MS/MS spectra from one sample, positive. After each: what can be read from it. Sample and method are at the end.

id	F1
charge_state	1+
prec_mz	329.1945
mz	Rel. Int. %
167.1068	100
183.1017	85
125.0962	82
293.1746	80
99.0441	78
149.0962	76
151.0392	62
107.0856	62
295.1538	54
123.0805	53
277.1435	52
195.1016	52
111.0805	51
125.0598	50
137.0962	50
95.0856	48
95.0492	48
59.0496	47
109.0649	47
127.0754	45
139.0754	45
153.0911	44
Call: C17H29O6+; most likely C17H28O6 as [M+H]+. No structure assigned. This ion alone may not settle the call. Observed at 145 s.
Peaks:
295.1538 C16H23O5+ (CH6O lost)
293.1746 C17H25O4+ (2 H2O lost)
277.1435 C16H21O4+ (CH8O2 lost)
195.1016 C11H15O3+
183.1017 C10H15O3+
167.1068 C10H15O2+
153.0911 C9H13O2+
151.0392 C8H7O3+
149.0962 C10H13O+
139.0754 C8H11O2+
137.0962 C9H13O+
127.0754 C7H11O2+
125.0598 C7H9O2+
111.0805 C7H11O+
109.0649 C7H9O+
107.0856 C8H11+
99.0441 C5H7O2+
95.0856 C7H11+
95.0492 C6H7O+
59.0496 C3H7O+

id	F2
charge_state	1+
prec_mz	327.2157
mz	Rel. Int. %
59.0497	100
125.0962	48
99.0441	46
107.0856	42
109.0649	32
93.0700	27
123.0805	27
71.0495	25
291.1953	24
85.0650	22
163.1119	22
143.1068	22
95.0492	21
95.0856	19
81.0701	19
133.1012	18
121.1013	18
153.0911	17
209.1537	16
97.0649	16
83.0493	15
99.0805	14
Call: C18H31O5+; most likely C18H30O5 as [M+H]+. No structure assigned. Observed at 146 s.
Peaks:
291.1953 C18H27O3+ (2 H2O lost)
209.1537 C13H21O2+
163.1119 C11H15O+
153.0911 C9H13O2+
143.1068 C8H15O2+
133.1012 C10H13+
109.0649 C7H9O+
107.0856 C8H11+
99.0805 C6H11O+
99.0441 C5H7O2+
97.0649 C6H9O+
95.0856 C7H11+
95.0492 C6H7O+
93.0700 C7H9+
85.0650 C5H9O+
83.0493 C5H7O+
81.0701 C6H9+
71.0495 C4H7O+
59.0497 C3H7O+

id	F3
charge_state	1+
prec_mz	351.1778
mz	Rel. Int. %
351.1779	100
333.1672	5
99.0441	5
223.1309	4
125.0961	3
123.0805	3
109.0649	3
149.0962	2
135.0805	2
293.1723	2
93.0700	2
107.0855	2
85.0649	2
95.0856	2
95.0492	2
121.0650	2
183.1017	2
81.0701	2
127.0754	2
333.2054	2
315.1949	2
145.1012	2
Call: C17H28NaO6+; most likely C17H28O6 as [M+Na]+. No structure assigned. Observed at 143 s.
Peaks:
351.1779 C17H28NaO6+ precursor
333.1672 C17H26NaO5+ (H2O lost)
293.1723 C15H26NaO4+ (C2H2O2 lost)
223.1309 C11H20NaO3+
183.1017 C10H15O3+
149.0962 C10H13O+
145.1012 C11H13+
135.0805 C9H11O+
127.0754 C7H11O2+
121.0650 C8H9O+
109.0649 C7H9O+
107.0855 C8H11+
99.0441 C5H7O2+
95.0856 C7H11+
95.0492 C6H7O+
93.0700 C7H9+
85.0649 C5H9O+
81.0701 C6H9+

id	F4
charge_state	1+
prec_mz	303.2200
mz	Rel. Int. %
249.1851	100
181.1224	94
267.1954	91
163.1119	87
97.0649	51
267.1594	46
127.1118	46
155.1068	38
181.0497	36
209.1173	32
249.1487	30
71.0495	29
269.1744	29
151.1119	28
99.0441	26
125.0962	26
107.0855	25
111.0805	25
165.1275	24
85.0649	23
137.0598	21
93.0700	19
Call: Low-mass fragments fit 93.0700 C7H9+. Observed at 144 s.

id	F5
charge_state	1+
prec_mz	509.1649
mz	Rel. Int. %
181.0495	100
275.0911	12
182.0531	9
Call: C24H29O12+; most likely C24H28O12 as [M+H]+. No structure assigned. Observed at 144 s.
Peaks:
275.0911 C15H15O5+
181.0495 C9H9O4+

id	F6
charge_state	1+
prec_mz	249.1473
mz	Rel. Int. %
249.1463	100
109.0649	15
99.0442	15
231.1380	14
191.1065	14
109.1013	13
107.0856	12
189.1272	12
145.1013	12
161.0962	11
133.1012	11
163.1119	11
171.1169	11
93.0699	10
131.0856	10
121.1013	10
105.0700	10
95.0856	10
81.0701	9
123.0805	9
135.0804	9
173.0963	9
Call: Ion formula probably C13H22NaO3+. This ion alone may not settle the call. Observed at 152 s.
Peaks:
249.1463 C13H22NaO3+ precursor
189.1272 C13H17O+ (H5NaO2 lost)
171.1169 C13H15+ (H7NaO3 lost)
163.1119 C11H15O+ (C2H7NaO2 lost)
161.0962 C11H13O+ (C2H9NaO2 lost)
145.1013 C11H13+
135.0804 C9H11O+
133.1012 C10H13+
131.0856 C10H11+
109.1013 C8H13+
109.0649 C7H9O+
107.0856 C8H11+
105.0700 C8H9+
99.0442 C5H7O2+
95.0856 C7H11+
93.0699 C7H9+
81.0701 C6H9+

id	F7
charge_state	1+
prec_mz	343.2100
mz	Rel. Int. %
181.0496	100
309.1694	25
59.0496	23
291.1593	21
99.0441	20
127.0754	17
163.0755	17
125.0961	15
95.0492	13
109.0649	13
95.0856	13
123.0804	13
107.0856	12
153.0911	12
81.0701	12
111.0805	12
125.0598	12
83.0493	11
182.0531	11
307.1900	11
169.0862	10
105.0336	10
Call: C18H31O6+; most likely C18H30O6 as [M+H]+. No structure assigned. A better scan would help confirm this. Observed at 150 s.
Peaks:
309.1694 C17H25O5+ (CH6O lost)
307.1900 C18H27O4+ (2 H2O lost)
291.1593 C17H23O4+ (CH8O2 lost)
181.0496 C9H9O4+
169.0862 C9H13O3+
163.0755 C10H11O2+
153.0911 C9H13O2+
127.0754 C7H11O2+
125.0598 C7H9O2+
111.0805 C7H11O+
109.0649 C7H9O+
107.0856 C8H11+
105.0336 C7H5O+
99.0441 C5H7O2+
95.0856 C7H11+
95.0492 C6H7O+
83.0493 C5H7O+
81.0701 C6H9+
59.0496 C3H7O+

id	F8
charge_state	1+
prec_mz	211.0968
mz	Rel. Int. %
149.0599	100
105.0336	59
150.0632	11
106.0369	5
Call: Tentatively 2-(2-Hydroxyethoxy)ethyl benzoate, O=C(OCCOCCO)c1ccccc1 or a related isomer (C11H14O4, [M+H]+). Observed at 149 s.
Peaks:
149.0599 C9H9O2+ (C2H6O2 lost)
105.0336 C7H5O+
Possible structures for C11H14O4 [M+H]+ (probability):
2-(2-Hydroxyethoxy)ethyl benzoate, O=C(OCCOCCO)c1ccccc1 (44%)
none of these (56%)

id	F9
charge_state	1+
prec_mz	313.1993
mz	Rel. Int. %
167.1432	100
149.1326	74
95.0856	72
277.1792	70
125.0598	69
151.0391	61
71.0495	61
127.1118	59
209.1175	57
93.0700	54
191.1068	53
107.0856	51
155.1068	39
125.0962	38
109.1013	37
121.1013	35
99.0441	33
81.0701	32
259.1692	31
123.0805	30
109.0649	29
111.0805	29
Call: C17H29O5+; most likely C17H28O5 as [M+H]+. No structure assigned. Observed at 150 s.
Peaks:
277.1792 C17H25O3+ (2 H2O lost)
259.1692 C17H23O2+ (3 H2O lost)
209.1175 C12H17O3+
167.1432 C11H19O+
155.1068 C9H15O2+
151.0391 C8H7O3+
149.1326 C11H17+
127.1118 C8H15O+
125.0598 C7H9O2+
111.0805 C7H11O+
109.1013 C8H13+
109.0649 C7H9O+
107.0856 C8H11+
99.0441 C5H7O2+
95.0856 C7H11+
93.0700 C7H9+
81.0701 C6H9+
71.0495 C4H7O+

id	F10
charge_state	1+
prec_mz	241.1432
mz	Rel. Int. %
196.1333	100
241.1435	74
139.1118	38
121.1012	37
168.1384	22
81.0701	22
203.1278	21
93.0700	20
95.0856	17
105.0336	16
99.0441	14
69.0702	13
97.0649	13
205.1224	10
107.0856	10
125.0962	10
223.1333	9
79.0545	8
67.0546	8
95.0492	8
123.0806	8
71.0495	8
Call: Ion formula probably C13H21O4+. Observed at 147 s.
Peaks:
241.1435 C13H21O4+ precursor
223.1333 C13H19O3+ (H2O lost)
205.1224 C13H17O2+ (2 H2O lost)
203.1278 C10H19O4+ (C3H2 lost)
139.1118 C9H15O+
107.0856 C8H11+
105.0336 C7H5O+
99.0441 C5H7O2+
97.0649 C6H9O+
95.0856 C7H11+
95.0492 C6H7O+
93.0700 C7H9+
81.0701 C6H9+
79.0545 C6H7+
71.0495 C4H7O+
69.0702 C5H9+
67.0546 C5H7+
Possible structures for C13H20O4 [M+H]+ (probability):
bis(prop-2-enyl) heptanedioate, C=CCOC(=O)CCCCCC(=O)OCC=C (4%)
C#CCOC(=O)CCCCCCCCC(=O)O (in silico) (3%)
9-acetyloxynona-2,7-dienyl acetate, CC(=O)OCC=CCCCC=CCOC(C)=O (3%)
none of these (90%)

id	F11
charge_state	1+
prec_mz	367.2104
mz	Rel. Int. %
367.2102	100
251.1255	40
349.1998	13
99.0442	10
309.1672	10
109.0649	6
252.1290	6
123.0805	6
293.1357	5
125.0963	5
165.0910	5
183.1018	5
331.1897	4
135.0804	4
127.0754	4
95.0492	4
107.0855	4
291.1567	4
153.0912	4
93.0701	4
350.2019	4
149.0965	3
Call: Likely magnesium adduct ion: MgC16H36O5Cl+. Observed at 150 s.

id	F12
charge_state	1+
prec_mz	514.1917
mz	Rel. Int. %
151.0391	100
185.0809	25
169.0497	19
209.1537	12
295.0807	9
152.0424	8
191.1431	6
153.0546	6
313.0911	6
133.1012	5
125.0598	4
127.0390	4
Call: Tentatively COc1cc(C(=O)OCC2OC(Oc3cc(OC)c(OC)c(OC)c3)C(O)C(O)C2O)ccc1O or a related isomer (C23H28O12, [M+NH4]+). Observed at 145 s.
Peaks:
313.0911 C14H17O8+
295.0807 C14H15O7+
209.1537 C13H21O2+
191.1431 C13H19O+
185.0809 C9H13O4+
169.0497 C8H9O4+
153.0546 C8H9O3+
151.0391 C8H7O3+
133.1012 C10H13+
127.0390 C6H7O3+
125.0598 C7H9O2+
Possible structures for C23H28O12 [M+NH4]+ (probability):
COc1cc(C(=O)OCC2OC(Oc3cc(OC)c(OC)c(OC)c3)C(O)C(O)C2O)ccc1O (30%)
none of these (70%)

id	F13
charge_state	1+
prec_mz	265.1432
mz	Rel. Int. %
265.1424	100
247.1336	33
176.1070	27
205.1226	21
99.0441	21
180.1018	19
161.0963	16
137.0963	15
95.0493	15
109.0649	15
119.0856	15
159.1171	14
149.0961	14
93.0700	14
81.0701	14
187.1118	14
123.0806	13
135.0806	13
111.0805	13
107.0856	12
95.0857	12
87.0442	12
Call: Composition C15H21O4+; not identified further. A better scan would help confirm this. Observed at 152 s.
Peaks:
265.1424 C15H21O4+ precursor
247.1336 C15H19O3+ (H2O lost)
205.1226 C13H17O2+ (C2H4O2 lost)
187.1118 C13H15O+ (C2H6O3 lost)
161.0963 C11H13O+
159.1171 C12H15+
149.0961 C10H13O+
137.0963 C9H13O+
135.0806 C9H11O+
119.0856 C9H11+
111.0805 C7H11O+
109.0649 C7H9O+
107.0856 C8H11+
99.0441 C5H7O2+
95.0857 C7H11+
95.0493 C6H7O+
93.0700 C7H9+
87.0442 C4H7O2+
81.0701 C6H9+

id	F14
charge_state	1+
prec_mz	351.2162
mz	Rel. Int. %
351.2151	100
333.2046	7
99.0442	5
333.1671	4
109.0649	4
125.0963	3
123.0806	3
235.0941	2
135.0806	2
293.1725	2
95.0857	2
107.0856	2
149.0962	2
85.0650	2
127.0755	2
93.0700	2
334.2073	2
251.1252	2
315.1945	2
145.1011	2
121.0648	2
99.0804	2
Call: C18H32NaO5+; most likely C18H32O5 as [M+Na]+. No structure assigned. A better scan would help confirm this. Observed at 146 s.
Peaks:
351.2151 C18H32NaO5+ precursor
333.2046 C18H30NaO4+ (H2O lost)
293.1725 C15H26NaO4+ (C3H6O lost)
251.1252 C12H20NaO4+
235.0941 C11H16NaO4+
149.0962 C10H13O+
145.1011 C11H13+
135.0806 C9H11O+
127.0755 C7H11O2+
121.0648 C8H9O+
109.0649 C7H9O+
107.0856 C8H11+
99.0804 C6H11O+
99.0442 C5H7O2+
95.0857 C7H11+
93.0700 C7H9+
85.0650 C5H9O+
Possible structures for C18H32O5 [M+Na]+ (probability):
12-(5-ethyloxolan-2-yl)-7,12-dihydroxydodec-9-enoic acid, CCC1CCC(C(O)CC=CCC(O)CCCCCC(=O)O)O1 (11%)
CCC(O)C1CC(O)C(CC=CCCCCCCCC(=O)O)O1 (4%)
none of these (85%)

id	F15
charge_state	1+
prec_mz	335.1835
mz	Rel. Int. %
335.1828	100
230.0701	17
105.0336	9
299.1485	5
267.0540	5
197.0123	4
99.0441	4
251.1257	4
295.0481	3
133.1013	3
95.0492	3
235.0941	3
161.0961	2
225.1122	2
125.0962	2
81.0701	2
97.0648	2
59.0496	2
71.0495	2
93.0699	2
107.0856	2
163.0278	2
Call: C17H28NaO5+; most likely C17H28O5 as [M+Na]+. No structure assigned. A better scan would help confirm this. Observed at 148 s.
Peaks:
335.1828 C17H28NaO5+ precursor
251.1257 C12H20NaO4+ (C5H8O lost)
235.0941 C11H16NaO4+
225.1122 C12H17O4+
161.0961 C11H13O+
133.1013 C10H13+
107.0856 C8H11+
105.0336 C7H5O+
99.0441 C5H7O2+
97.0648 C6H9O+
95.0492 C6H7O+
93.0699 C7H9+
81.0701 C6H9+
71.0495 C4H7O+
59.0496 C3H7O+

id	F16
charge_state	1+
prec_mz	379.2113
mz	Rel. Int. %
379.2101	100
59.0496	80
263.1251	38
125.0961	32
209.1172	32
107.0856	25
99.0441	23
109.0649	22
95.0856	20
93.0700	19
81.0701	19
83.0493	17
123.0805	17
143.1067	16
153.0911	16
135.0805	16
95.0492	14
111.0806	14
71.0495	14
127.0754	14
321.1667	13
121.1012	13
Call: Low-mass fragments fit 107.0856 C8H11+, 95.0856 C7H11+, 93.0700 C7H9+, 81.0701 C6H9+, 59.0496 C3H7O+. Observed at 155 s.

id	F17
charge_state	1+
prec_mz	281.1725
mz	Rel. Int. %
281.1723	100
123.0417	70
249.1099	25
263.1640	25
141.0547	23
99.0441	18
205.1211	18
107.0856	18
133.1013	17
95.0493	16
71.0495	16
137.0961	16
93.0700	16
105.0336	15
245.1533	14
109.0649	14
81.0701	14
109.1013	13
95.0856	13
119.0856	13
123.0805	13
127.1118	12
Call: Low-mass fragments fit 109.1013 C8H13+, 95.0856 C7H11+, 81.0701 C6H9+. Observed at 148 s.

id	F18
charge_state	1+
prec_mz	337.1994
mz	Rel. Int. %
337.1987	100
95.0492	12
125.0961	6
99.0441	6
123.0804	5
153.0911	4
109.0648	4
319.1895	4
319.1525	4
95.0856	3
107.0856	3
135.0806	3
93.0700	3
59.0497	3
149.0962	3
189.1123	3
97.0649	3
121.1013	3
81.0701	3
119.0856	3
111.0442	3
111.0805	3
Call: Ion formula probably C19H29O5+. A better scan would help confirm this. Observed at 144 s.
Peaks:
337.1987 C19H29O5+ precursor
319.1895 C19H27O4+ (H2O lost)
189.1123 C9H17O4+
153.0911 C9H13O2+
149.0962 C10H13O+
135.0806 C9H11O+
119.0856 C9H11+
111.0805 C7H11O+
111.0442 C6H7O2+
109.0648 C7H9O+
107.0856 C8H11+
99.0441 C5H7O2+
97.0649 C6H9O+
95.0856 C7H11+
95.0492 C6H7O+
93.0700 C7H9+
81.0701 C6H9+
59.0497 C3H7O+

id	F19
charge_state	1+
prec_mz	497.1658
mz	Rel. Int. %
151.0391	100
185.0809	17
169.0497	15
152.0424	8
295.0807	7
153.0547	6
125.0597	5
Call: Tentatively COc1cc(C(=O)OCC2OC(Oc3cc(OC)c(OC)c(OC)c3)C(O)C(O)C2O)ccc1O or a related isomer (C23H28O12, [M+H]+). Observed at 145 s.
Peaks:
295.0807 C14H15O7+
185.0809 C9H13O4+
169.0497 C8H9O4+
153.0547 C8H9O3+
151.0391 C8H7O3+
125.0597 C7H9O2+
Possible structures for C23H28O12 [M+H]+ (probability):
COc1cc(C(=O)OCC2OC(Oc3cc(OC)c(OC)c(OC)c3)C(O)C(O)C2O)ccc1O (53%)
none of these (47%)

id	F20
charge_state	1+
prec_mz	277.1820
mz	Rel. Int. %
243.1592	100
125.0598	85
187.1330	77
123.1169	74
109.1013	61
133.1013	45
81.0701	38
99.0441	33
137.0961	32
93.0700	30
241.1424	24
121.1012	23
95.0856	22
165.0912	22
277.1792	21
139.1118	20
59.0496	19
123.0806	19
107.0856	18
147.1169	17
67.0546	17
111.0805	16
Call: Composition C17H25O3+; not identified further. Observed at 149 s.
Peaks:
277.1792 C17H25O3+ precursor
187.1330 C10H19O3+ (C7H6 lost)
165.0912 C10H13O2+
147.1169 C11H15+
139.1118 C9H15O+
137.0961 C9H13O+
133.1013 C10H13+
125.0598 C7H9O2+
123.1169 C9H15+
111.0805 C7H11O+
109.1013 C8H13+
107.0856 C8H11+
99.0441 C5H7O2+
95.0856 C7H11+
93.0700 C7H9+
81.0701 C6H9+
67.0546 C5H7+
59.0496 C3H7O+

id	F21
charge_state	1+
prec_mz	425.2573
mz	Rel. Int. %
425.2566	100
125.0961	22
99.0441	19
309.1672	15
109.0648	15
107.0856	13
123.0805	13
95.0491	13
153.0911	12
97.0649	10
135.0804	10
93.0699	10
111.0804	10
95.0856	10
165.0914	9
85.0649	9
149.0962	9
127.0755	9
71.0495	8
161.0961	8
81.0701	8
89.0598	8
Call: Low-mass fragments fit 107.0856 C8H11+, 95.0856 C7H11+, 93.0699 C7H9+, 89.0598 C4H9O2+, 81.0701 C6H9+. Observed at 151 s.

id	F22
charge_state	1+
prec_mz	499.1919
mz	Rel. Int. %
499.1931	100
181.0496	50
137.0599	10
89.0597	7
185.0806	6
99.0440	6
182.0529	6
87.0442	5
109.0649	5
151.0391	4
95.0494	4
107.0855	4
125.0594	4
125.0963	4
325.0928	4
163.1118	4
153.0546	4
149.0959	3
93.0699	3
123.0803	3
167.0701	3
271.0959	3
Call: Ion formula probably C25H32NaO9+. This ion alone may not settle the call. Observed at 142 s.
Peaks:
499.1931 C25H32NaO9+ precursor
325.0928 C15H17O8+
185.0806 C9H13O4+
181.0496 C9H9O4+
167.0701 C9H11O3+
163.1118 C11H15O+
153.0546 C8H9O3+
151.0391 C8H7O3+
149.0959 C10H13O+
137.0599 C8H9O2+
125.0594 C7H9O2+
109.0649 C7H9O+
107.0855 C8H11+
99.0440 C5H7O2+
95.0494 C6H7O+
93.0699 C7H9+
89.0597 C4H9O2+
87.0442 C4H7O2+

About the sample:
Sample origin: Homo sapiens
Mass spectrometer: Q Exactive
Run details: material: arm skin swab; time: day 1; method: C18 reverse phase, positive ESI, Q Exactive; extract: ethanol-water (9:1)
Tags: SEED, untargeted metabolomics, fecal
Accession: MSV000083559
